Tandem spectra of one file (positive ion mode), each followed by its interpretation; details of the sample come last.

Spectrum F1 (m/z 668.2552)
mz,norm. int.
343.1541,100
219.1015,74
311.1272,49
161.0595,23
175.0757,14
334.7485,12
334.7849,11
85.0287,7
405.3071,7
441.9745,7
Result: Best ion formula, uncertain: C31H42NO15+. Estimated probability 0.75. Eluted at 5.4 min.
Peaks: m/z 85.0287 C4H5O2+; m/z 161.0595 C10H9O2+; m/z 175.0757 C11H11O2+; m/z 219.1015 C13H15O3+; m/z 311.1272 C19H19O4+; m/z 343.1541 C20H23O5+

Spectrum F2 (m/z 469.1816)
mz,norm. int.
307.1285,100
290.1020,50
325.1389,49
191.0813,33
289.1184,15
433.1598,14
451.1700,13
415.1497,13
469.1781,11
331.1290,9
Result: Best ion formula, uncertain: C21H29N2O10+. A better scan would help confirm this. Estimated probability 0.83. Eluted at 4.4 min.
Peaks: m/z 191.0813 C10H11N2O2+; m/z 289.1184 C15H17N2O4+ loss of C6H12O6; m/z 290.1020 C15H16NO5+ loss of C6H13NO5; m/z 307.1285 C15H19N2O5+ loss of C6H10O5; m/z 325.1389 C15H21N2O6+ loss of C6H8O4; m/z 331.1290 C17H19N2O5+ loss of C4H10O5; m/z 415.1497 C21H23N2O7+ loss of 3 H2O; m/z 433.1598 C21H25N2O8+ loss of 2 H2O; m/z 451.1700 C21H27N2O9+ loss of H2O; m/z 469.1781 precursor

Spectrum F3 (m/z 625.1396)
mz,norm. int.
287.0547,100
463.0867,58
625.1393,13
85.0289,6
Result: [M+H]+ of C27H28O17; a weak lead is Luteolin 7-glucuronide-3'-glucoside, O=C(O)C1OC(Oc2cc(O)c3c(=O)cc(-c4ccc(O)c(OC5OC(CO)C(O)C(O)C5O)c4)oc3c2)C(O)C(O)C1O or something close to it. Estimated probability 0.53. Eluted at 4.7 min.
Peaks: m/z 85.0289 C4H5O2+; m/z 287.0547 C15H11O6+; m/z 463.0867 C21H19O12+ loss of C6H10O5; m/z 625.1393 precursor
Structure candidates for C27H28O17 [M+H]+, most likely first: Luteolin 7-glucuronide-3'-glucoside, O=C(O)C1OC(Oc2cc(O)c3c(=O)cc(-c4ccc(O)c(OC5OC(CO)C(O)C(O)C5O)c4)oc3c2)C(O)C(O)C1O 8%; Luteolin 4'-glucoside 7-galacturonide, O=C(O)C1OC(Oc2cc(O)c3c(=O)cc(-c4ccc(OC5OC(CO)C(O)C(O)C5O)c(O)c4)oc3c2)C(O)C(O)C1O 7%; other 85%

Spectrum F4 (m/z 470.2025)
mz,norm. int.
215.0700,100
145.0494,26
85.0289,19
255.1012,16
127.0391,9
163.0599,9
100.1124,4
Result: Ion C22H32NO10+, likely [M+NH4]+ of C22H28O10; structure open. Estimated probability 0.87. Eluted at 4.8 min.
Peaks: m/z 85.0289 C4H5O2+; m/z 127.0391 C6H7O3+; m/z 145.0494 C6H9O4+; m/z 163.0599 C6H11O5+; m/z 215.0700 C13H11O3+; m/z 255.1012 C16H15O3+

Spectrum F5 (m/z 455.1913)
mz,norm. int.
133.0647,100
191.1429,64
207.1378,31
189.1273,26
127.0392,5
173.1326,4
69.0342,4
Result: Best ion formula, uncertain: C22H31O10+. Estimated probability 0.51. Eluted at 5.1 min.
Peaks: m/z 69.0342 C4H5O+; m/z 127.0392 C6H7O3+; m/z 133.0647 C9H9O+; m/z 173.1326 C13H17+; m/z 189.1273 C13H17O+; m/z 191.1429 C13H19O+; m/z 207.1378 C13H19O2+

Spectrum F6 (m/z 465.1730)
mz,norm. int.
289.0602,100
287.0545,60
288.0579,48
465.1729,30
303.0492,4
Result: Composition C21H30NaO10+; not identified further. A better scan would help confirm this. Eluted at 4.6 min.

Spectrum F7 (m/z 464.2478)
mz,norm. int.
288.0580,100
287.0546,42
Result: Best ion formula, uncertain: C21H38NO10+. A better scan would help confirm this. Some main peaks are unassigned, so the spectrum may be mixed. Eluted at 5.0 min.

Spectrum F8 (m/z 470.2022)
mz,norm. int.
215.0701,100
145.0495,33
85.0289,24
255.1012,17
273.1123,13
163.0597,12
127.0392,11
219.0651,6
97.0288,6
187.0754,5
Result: Ion C22H32NO10+, likely [M+NH4]+ of C22H28O10; structure open. Estimated probability 0.85. Eluted at 5.1 min.
Peaks: m/z 85.0289 C4H5O2+; m/z 97.0288 C5H5O2+; m/z 127.0392 C6H7O3+; m/z 145.0495 C6H9O4+; m/z 163.0597 C6H11O5+; m/z 187.0754 C12H11O2+; m/z 215.0701 C13H11O3+; m/z 219.0651 C12H11O4+; m/z 255.1012 C16H15O3+; m/z 273.1123 C16H17O4+ loss of C6H15NO6

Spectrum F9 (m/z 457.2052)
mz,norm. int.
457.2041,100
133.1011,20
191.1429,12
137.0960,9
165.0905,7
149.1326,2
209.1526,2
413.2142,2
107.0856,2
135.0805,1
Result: Neutral losses: C12H20O10 to 133.1011. By mass alone: 149.1326 C11H17+, 133.1011 C10H13+, 107.0856 C8H11+. Tentative formulas, best first: C20H34NaO10+, score 0.08. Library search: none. Eluted at 5.2 min.

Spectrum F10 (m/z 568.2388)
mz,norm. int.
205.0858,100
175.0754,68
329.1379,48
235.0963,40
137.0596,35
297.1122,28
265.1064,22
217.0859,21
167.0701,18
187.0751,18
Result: [M+NH4]+ of C27H34O12; a weak lead is Isoeucommin A, COc1cc(C2OCC3C(c4cc(OC)c(O)c(OC)c4)OCC23)ccc1OC1OC(CO)C(O)C(O)C1O or something close to it. Likely class: Lignan glycosides. Estimated probability 0.52. Eluted at 4.7 min.
Peaks: m/z 137.0596 C8H9O2+; m/z 167.0701 C9H11O3+; m/z 175.0754 C11H11O2+; m/z 187.0751 C12H11O2+; m/z 205.0858 C12H13O3+; m/z 217.0859 C13H13O3+; m/z 235.0963 C13H15O4+; m/z 265.1064 C14H17O5+; m/z 297.1122 C18H17O4+; m/z 329.1379 C19H21O5+
Structure candidates for C27H34O12 [M+NH4]+, most likely first: Isoeucommin A, COc1cc(C2OCC3C(c4cc(OC)c(O)c(OC)c4)OCC23)ccc1OC1OC(CO)C(O)C(O)C1O 26%; Eucommin A, COc1cc(C2OCC3C(c4cc(OC)c(OC5OC(CO)C(O)C(O)C5O)c(OC)c4)OCC23)ccc1O 11%; other 63%

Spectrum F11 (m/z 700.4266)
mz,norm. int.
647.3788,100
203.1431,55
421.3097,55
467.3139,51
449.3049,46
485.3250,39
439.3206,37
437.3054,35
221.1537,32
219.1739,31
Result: Likely CC1(C)CCC2(C(=O)OC3OC(CO)C(O)C(O)C3O)CCC3(C)C(=CCC4C5(C)CC(O)C(O)C(C)(CO)C5C(O)CC43C)C2C1O or a close isomer (C36H58O12, [M+NH4]+). Estimated probability 0.82. Eluted at 4.8 min.
Peaks: m/z 203.1431 C14H19O+; m/z 219.1739 C15H23O+; m/z 221.1537 C14H21O2+; m/z 647.3788 C36H55O10+ loss of 2 H2O + NH3

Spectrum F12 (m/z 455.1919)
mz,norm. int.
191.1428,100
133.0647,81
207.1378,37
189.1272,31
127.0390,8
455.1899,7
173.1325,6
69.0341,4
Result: Best ion formula, uncertain: C22H31O10+. Estimated probability 0.51. Eluted at 5.0 min.
Peaks: m/z 69.0341 C4H5O+; m/z 127.0390 C6H7O3+; m/z 133.0647 C9H9O+; m/z 173.1325 C13H17+; m/z 189.1272 C13H17O+; m/z 191.1428 C13H19O+; m/z 207.1378 C13H19O2+; m/z 455.1899 precursor

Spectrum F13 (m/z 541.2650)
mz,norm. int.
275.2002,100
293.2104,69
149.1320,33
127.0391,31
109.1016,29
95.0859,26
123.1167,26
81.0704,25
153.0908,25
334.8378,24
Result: Ion C27H41O11+, likely [M+H]+ of C27H40O11; structure open. Estimated probability 0.75. Eluted at 5.6 min.
Peaks: m/z 81.0704 C6H9+; m/z 95.0859 C7H11+; m/z 109.1016 C8H13+; m/z 123.1167 C9H15+; m/z 127.0391 C6H7O3+; m/z 149.1320 C11H17+; m/z 153.0908 C9H13O2+; m/z 275.2002 C18H27O2+; m/z 293.2104 C18H29O3+

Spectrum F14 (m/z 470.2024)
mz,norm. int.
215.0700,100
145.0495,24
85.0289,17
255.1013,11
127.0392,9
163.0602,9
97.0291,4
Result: Ion C22H32NO10+, likely [M+NH4]+ of C22H28O10; structure open. Estimated probability 0.87. Eluted at 5.0 min.
Peaks: m/z 85.0289 C4H5O2+; m/z 97.0291 C5H5O2+; m/z 127.0392 C6H7O3+; m/z 145.0495 C6H9O4+; m/z 163.0602 C6H11O5+; m/z 215.0700 C13H11O3+; m/z 255.1013 C16H15O3+

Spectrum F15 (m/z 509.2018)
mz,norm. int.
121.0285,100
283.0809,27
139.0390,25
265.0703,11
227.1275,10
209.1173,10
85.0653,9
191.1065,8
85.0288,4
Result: Ion C25H33O11+, likely [M+H]+ of C25H32O11; structure open. Estimated probability 0.87. Eluted at 5.0 min.
Peaks: m/z 85.0288 C4H5O2+; m/z 85.0653 C5H9O+; m/z 121.0285 C7H5O2+; m/z 139.0390 C7H7O3+; m/z 191.1065 C12H15O2+; m/z 209.1173 C12H17O3+; m/z 227.1275 C12H19O4+; m/z 265.0703 C13H13O6+; m/z 283.0809 C13H15O7+
Structure candidates for C25H32O11 [M+H]+, most likely first: O=C(O)CC1CCC(=O)C1CC=CCCOC1OC(COC(=O)c2ccc(O)cc2)C(O)C(O)C1O (in silico) 17%; other 83%

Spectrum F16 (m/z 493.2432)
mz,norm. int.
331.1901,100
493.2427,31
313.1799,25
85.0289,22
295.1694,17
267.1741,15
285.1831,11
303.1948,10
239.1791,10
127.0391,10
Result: Composition C26H37O9+; not identified further. A better scan would help confirm this. Estimated probability 0.96. Eluted at 5.1 min.
Peaks: m/z 85.0289 C4H5O2+; m/z 127.0391 C6H7O3+; m/z 239.1791 C18H23+; m/z 267.1741 C19H23O+; m/z 295.1694 C20H23O2+ loss of C6H14O7; m/z 303.1948 C19H27O3+ loss of C7H10O6; m/z 313.1799 C20H25O3+ loss of C6H12O6; m/z 331.1901 C20H27O4+ loss of C6H10O5; m/z 493.2427 precursor

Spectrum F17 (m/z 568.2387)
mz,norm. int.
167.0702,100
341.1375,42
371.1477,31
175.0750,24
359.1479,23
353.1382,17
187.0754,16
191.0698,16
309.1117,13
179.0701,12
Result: [M+NH4]+ of C27H34O12; a weak lead is Scorzonoside, COc1cc(C2Oc3c(OC)cc(C=CCO)cc3C2CO)cc(OC)c1OC1OC(CO)C(O)C(O)C1O or something close to it. Estimated probability 0.52. Eluted at 4.4 min.
Peaks: m/z 167.0702 C9H11O3+; m/z 175.0750 C11H11O2+; m/z 179.0701 C10H11O3+; m/z 187.0754 C12H11O2+; m/z 191.0698 C11H11O3+; m/z 309.1117 C19H17O4+; m/z 341.1375 C20H21O5+; m/z 359.1479 C20H23O6+; m/z 371.1477 C21H23O6+ loss of C6H15NO6
Structure candidates for C27H34O12 [M+NH4]+, most likely first: Scorzonoside, COc1cc(C2Oc3c(OC)cc(C=CCO)cc3C2CO)cc(OC)c1OC1OC(CO)C(O)C(O)C1O 13%; COc1cc(C2Oc3c(OC)cc(C=CCO)cc3C2COC2OC(CO)C(O)C(O)C2O)cc(OC)c1O 4%; other 83%

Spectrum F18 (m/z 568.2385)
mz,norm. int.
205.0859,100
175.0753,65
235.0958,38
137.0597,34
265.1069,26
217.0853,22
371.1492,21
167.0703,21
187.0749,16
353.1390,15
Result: [M+NH4]+ of C27H34O12; a weak lead is Isoeucommin A, COc1cc(C2OCC3C(c4cc(OC)c(O)c(OC)c4)OCC23)ccc1OC1OC(CO)C(O)C(O)C1O or something close to it. Likely class: Lignan glycosides. Estimated probability 0.52. Eluted at 4.7 min.
Peaks: m/z 137.0597 C8H9O2+; m/z 167.0703 C9H11O3+; m/z 175.0753 C11H11O2+; m/z 187.0749 C12H11O2+; m/z 205.0859 C12H13O3+; m/z 217.0853 C13H13O3+; m/z 235.0958 C13H15O4+; m/z 265.1069 C14H17O5+; m/z 371.1492 C21H23O6+ loss of C6H15NO6
Structure candidates for C27H34O12 [M+NH4]+, most likely first: Isoeucommin A, COc1cc(C2OCC3C(c4cc(OC)c(O)c(OC)c4)OCC23)ccc1OC1OC(CO)C(O)C(O)C1O 26%; Eucommin A, COc1cc(C2OCC3C(c4cc(OC)c(OC5OC(CO)C(O)C(O)C5O)c(OC)c4)OCC23)ccc1O 11%; other 63%

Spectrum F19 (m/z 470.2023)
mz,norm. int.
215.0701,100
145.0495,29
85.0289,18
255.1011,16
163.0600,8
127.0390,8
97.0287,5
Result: Ion C22H32NO10+, likely [M+NH4]+ of C22H28O10; structure open. Estimated probability 0.87. Eluted at 4.8 min.
Peaks: m/z 85.0289 C4H5O2+; m/z 97.0287 C5H5O2+; m/z 127.0390 C6H7O3+; m/z 145.0495 C6H9O4+; m/z 163.0600 C6H11O5+; m/z 215.0701 C13H11O3+; m/z 255.1011 C16H15O3+

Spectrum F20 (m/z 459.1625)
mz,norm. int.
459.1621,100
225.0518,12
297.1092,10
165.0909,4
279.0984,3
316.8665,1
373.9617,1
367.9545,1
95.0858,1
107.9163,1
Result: Best ion formula, uncertain: C22H28NaO9+. Estimated probability 0.75. Eluted at 5.7 min.
Peaks: m/z 95.0858 C7H11+; m/z 165.0909 C10H13O2+; m/z 225.0518 C12H10NaO3+; m/z 279.0984 C16H16NaO3+ loss of C6H12O6; m/z 297.1092 C16H18NaO4+ loss of C6H10O5; m/z 459.1621 precursor

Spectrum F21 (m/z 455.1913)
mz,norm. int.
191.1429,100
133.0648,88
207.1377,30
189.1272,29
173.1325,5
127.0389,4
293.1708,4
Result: Best ion formula, uncertain: C22H31O10+. Estimated probability 0.51. Eluted at 5.0 min.
Peaks: m/z 127.0389 C6H7O3+; m/z 133.0648 C9H9O+; m/z 173.1325 C13H17+; m/z 189.1272 C13H17O+; m/z 191.1429 C13H19O+; m/z 207.1377 C13H19O2+

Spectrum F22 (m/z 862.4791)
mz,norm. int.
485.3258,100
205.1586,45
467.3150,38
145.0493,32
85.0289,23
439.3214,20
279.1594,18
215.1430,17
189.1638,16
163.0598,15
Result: [M+NH4]+ of C42H68O17; a weak lead is CC1(C)CCC2(C(=O)O)C(O)CC3(C)C(=CCC4C5(C)CC(O)C(OC6OC(CO)C(O)C(O)C6OC6OC(CO)C(O)C(O)C6O)C(CO)(CO)C5CCC43C)C2C1 or something close to it. Estimated probability 0.52. Eluted at 4.5 min.
Peaks: m/z 85.0289 C4H5O2+; m/z 145.0493 C6H9O4+; m/z 163.0598 C6H11O5+; m/z 189.1638 C14H21+; m/z 205.1586 C14H21O+; m/z 215.1430 C15H19O+; m/z 279.1594 C16H23O4+; m/z 439.3214 C29H43O3+; m/z 467.3150 C30H43O4+; m/z 485.3258 C30H45O5+
Structure candidates for C42H68O17 [M+NH4]+, most likely first: CC1(C)CCC2(C(=O)O)C(O)CC3(C)C(=CCC4C5(C)CC(O)C(OC6OC(CO)C(O)C(O)C6OC6OC(CO)C(O)C(O)C6O)C(CO)(CO)C5CCC43C)C2C1 18%; other 82%

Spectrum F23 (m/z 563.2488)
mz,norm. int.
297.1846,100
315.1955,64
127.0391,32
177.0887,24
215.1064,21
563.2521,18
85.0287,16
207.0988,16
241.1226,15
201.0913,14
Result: Ion C29H39O11+, likely [M+H]+ of C29H38O11; structure open. Estimated probability 0.83. Eluted at 5.4 min.
Peaks: m/z 85.0287 C4H5O2+; m/z 127.0391 C6H7O3+; m/z 201.0913 C13H13O2+; m/z 215.1064 C14H15O2+; m/z 241.1226 C16H17O2+; m/z 297.1846 C20H25O2+; m/z 315.1955 C20H27O3+; m/z 563.2521 precursor

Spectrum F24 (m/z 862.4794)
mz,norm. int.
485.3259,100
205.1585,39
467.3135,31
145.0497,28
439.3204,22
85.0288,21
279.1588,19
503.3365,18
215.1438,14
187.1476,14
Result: [M+NH4]+ of C42H68O17; a weak lead is CC1(C)CCC2(C(=O)O)C(O)CC3(C)C(=CCC4C5(C)CC(O)C(OC6OC(CO)C(O)C(O)C6OC6OC(CO)C(O)C(O)C6O)C(CO)(CO)C5CCC43C)C2C1 or something close to it. Estimated probability 0.52. Eluted at 4.5 min.
Peaks: m/z 85.0288 C4H5O2+; m/z 145.0497 C6H9O4+; m/z 187.1476 C14H19+; m/z 205.1585 C14H21O+; m/z 215.1438 C15H19O+; m/z 279.1588 C16H23O4+; m/z 439.3204 C29H43O3+; m/z 485.3259 C30H45O5+; m/z 503.3365 C30H47O6+
Structure candidates for C42H68O17 [M+NH4]+, most likely first: CC1(C)CCC2(C(=O)O)C(O)CC3(C)C(=CCC4C5(C)CC(O)C(OC6OC(CO)C(O)C(O)C6OC6OC(CO)C(O)C(O)C6O)C(CO)(CO)C5CCC43C)C2C1 18%; other 82%

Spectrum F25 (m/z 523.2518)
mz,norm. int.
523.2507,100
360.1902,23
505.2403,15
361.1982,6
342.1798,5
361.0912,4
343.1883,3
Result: Neutral losses: H2O to 505.2403, C6H10O5 to 361.1982, C6H12O6 to 343.1883. No formula scored well. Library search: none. Eluted at 4.9 min.

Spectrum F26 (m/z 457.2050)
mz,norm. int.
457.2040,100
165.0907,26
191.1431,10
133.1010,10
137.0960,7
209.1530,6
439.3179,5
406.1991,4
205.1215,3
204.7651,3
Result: Neutral losses: C12H20O10 to 133.1010. By mass alone: 133.1010 C10H13+. Tentative formulas, best first: C22H33O10+, score 0.21. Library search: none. Eluted at 5.2 min.

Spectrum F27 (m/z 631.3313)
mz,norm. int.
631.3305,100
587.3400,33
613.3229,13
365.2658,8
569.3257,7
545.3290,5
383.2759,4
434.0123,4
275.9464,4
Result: Ion C29H52NaO13+, likely [M+Na]+ of C29H52O13; structure open. Estimated probability 0.81. Eluted at 5.3 min.
Peaks: m/z 365.2658 C20H38NaO4+; m/z 383.2759 C20H40NaO5+; m/z 545.3290 C26H50NaO10+ loss of C3H2O3; m/z 587.3400 C28H52NaO11+ loss of CO2; m/z 613.3229 C29H50NaO12+ loss of H2O; m/z 631.3305 precursor

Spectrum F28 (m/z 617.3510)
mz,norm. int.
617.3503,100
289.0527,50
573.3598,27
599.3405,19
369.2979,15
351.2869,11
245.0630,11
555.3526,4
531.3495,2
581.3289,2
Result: Ion C29H54NaO12+, likely [M+Na]+ of C29H54O12; structure open. Estimated probability 0.88. Eluted at 5.6 min.
Peaks: m/z 245.0630 C8H14NaO7+; m/z 289.0527 C9H14NaO9+; m/z 351.2869 C20H40NaO3+; m/z 369.2979 C20H42NaO4+; m/z 531.3495 C26H52NaO9+ loss of C3H2O3; m/z 555.3526 C28H52NaO9+ loss of CH2O3; m/z 573.3598 C28H54NaO10+ loss of CO2; m/z 599.3405 C29H52NaO11+ loss of H2O; m/z 617.3503 precursor

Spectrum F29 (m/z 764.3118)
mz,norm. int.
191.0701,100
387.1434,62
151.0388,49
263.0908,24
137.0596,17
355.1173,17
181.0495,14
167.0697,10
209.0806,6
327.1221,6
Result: [M+NH4]+ of C37H46O16; a weak lead is COc1cc(C2OC(c3cc(OC)c(OC(CO)C(O)c4ccc(OC5OC(CO)C(O)C(O)C5O)c(OC)c4)c(OC)c3)C3COCC23)ccc1O or something close to it. Estimated probability 0.52. Eluted at 5.0 min.
Peaks: m/z 137.0596 C8H9O2+; m/z 151.0388 C8H7O3+; m/z 167.0697 C9H11O3+; m/z 181.0495 C9H9O4+; m/z 191.0701 C11H11O3+; m/z 209.0806 C11H13O4+; m/z 263.0908 C14H15O5+; m/z 327.1221 C19H19O5+; m/z 355.1173 C20H19O6+; m/z 387.1434 C21H23O7+

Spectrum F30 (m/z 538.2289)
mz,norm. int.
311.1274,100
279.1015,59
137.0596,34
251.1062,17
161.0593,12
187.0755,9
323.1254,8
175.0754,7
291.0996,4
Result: [M+NH4]+ of C26H32O11; a weak lead is Dehydrodiconiferyl alcohol 4-O-beta-D-glucopyranoside, COc1cc(C2Oc3c(OC)cc(C=CCO)cc3C2CO)ccc1OC1OC(CO)C(O)C(O)C1O or something close to it. Likely class: 2-arylbenzofuran flavonoids. Estimated probability 0.64. Eluted at 4.5 min.
Peaks: m/z 137.0596 C8H9O2+; m/z 161.0593 C10H9O2+; m/z 175.0754 C11H11O2+; m/z 187.0755 C12H11O2+; m/z 251.1062 C17H15O2+; m/z 279.1015 C18H15O3+; m/z 311.1274 C19H19O4+
Structure candidates for C26H32O11 [M+NH4]+, most likely first: Dehydrodiconiferyl alcohol 4-O-beta-D-glucopyranoside, COc1cc(C2Oc3c(OC)cc(C=CCO)cc3C2CO)ccc1OC1OC(CO)C(O)C(O)C1O 64%; COc1cc(C2Oc3c(OC)cc(C=CCOC4OC(CO)C(O)C(O)C4O)cc3C2CO)ccc1O 22%; other 14%

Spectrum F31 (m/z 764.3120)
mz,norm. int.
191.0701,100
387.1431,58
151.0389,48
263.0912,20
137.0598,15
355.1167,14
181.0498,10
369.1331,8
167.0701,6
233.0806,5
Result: [M+NH4]+ of C37H46O16; a weak lead is COc1cc(C2OC(c3cc(OC)c(OC(CO)C(O)c4ccc(OC5OC(CO)C(O)C(O)C5O)c(OC)c4)c(OC)c3)C3COCC23)ccc1O or something close to it. Likely class: Lignan glycosides. Estimated probability 0.52. Eluted at 5.0 min.
Peaks: m/z 137.0598 C8H9O2+; m/z 151.0389 C8H7O3+; m/z 167.0701 C9H11O3+; m/z 181.0498 C9H9O4+; m/z 191.0701 C11H11O3+; m/z 233.0806 C13H13O4+; m/z 263.0912 C14H15O5+; m/z 355.1167 C20H19O6+; m/z 369.1331 C21H21O6+; m/z 387.1431 C21H23O7+

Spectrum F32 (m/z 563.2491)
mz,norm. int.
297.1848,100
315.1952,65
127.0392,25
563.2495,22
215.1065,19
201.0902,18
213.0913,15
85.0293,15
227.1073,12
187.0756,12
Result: Ion C29H39O11+, likely [M+H]+ of C29H38O11; structure open. Likely class: Prenol lipids. Estimated probability 0.84. Eluted at 5.3 min.
Peaks: m/z 85.0293 C4H5O2+; m/z 127.0392 C6H7O3+; m/z 187.0756 C12H11O2+; m/z 201.0902 C13H13O2+; m/z 213.0913 C14H13O2+; m/z 215.1065 C14H15O2+; m/z 227.1073 C15H15O2+; m/z 297.1848 C20H25O2+; m/z 315.1952 C20H27O3+; m/z 563.2495 precursor

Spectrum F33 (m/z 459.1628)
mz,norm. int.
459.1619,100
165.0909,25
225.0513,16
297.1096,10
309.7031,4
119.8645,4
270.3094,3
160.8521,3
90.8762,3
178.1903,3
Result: Best ion formula, uncertain: C22H28NaO9+. A better scan would help confirm this. Estimated probability 0.73. Eluted at 5.7 min.
Peaks: m/z 165.0909 C10H13O2+; m/z 225.0513 C12H10NaO3+; m/z 297.1096 C16H18NaO4+ loss of C6H10O5; m/z 459.1619 precursor

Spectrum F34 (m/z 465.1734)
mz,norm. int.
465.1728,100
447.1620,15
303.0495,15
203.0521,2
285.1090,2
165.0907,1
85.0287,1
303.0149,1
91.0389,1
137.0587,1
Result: Ion C21H30NaO10+, likely [M+Na]+ of C21H30O10; structure open. A better scan would help confirm this. Estimated probability 0.90. Eluted at 4.5 min.
Peaks: m/z 85.0287 C4H5O2+; m/z 91.0389 C3H7O3+; m/z 165.0907 C10H13O2+; m/z 203.0521 C6H12NaO6+; m/z 285.1090 C15H18NaO4+ loss of C6H12O6; m/z 447.1620 C21H28NaO9+ loss of H2O; m/z 465.1728 precursor

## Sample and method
Organism: Satureja montana
Instrument: Orbitrap Fusion
Study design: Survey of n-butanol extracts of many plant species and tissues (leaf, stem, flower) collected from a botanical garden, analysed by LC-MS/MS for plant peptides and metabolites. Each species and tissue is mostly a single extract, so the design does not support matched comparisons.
Material: leaf
Setting: botanical garden, adult live plants
Dataset: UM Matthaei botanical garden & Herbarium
